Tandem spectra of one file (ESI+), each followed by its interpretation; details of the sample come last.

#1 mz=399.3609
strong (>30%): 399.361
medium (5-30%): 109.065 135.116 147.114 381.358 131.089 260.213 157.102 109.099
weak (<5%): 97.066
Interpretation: Fragments with one fitting formula: 135.116 C10H15+, 109.065 C7H9O+. Formula: undetermined. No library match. RT 660 s.

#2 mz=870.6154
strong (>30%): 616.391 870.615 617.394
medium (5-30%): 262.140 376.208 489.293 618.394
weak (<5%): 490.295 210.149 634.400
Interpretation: A weak lead: PS 40:0, C46H90NO10P, [M+Na]+. Estimated probability 0.63. RT 668 s.
Assigned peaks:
- 870.615 precursor
- 616.391 C30H60NNaO8P+
- 489.293 C23H47NaO7P+
- 262.140 C13H21NNaO3+

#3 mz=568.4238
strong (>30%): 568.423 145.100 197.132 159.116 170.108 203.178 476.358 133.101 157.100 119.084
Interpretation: Fragments with one fitting formula: 159.116 C12H15+, 157.100 C12H13+, 145.100 C11H13+, 133.101 C10H13+. Formula: undetermined. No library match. RT 701 s.

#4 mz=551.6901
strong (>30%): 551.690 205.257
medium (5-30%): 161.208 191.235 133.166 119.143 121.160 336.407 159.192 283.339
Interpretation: Formula: undetermined. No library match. RT 724 s.

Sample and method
Sample origin: Alcyonacea (coral)
Mass spectrometer: maXis 4G
Preparation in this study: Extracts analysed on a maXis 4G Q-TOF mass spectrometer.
Method: maXis 4G, LC-MS/MS
Material: coral extract
Title: SIO coral
Accession: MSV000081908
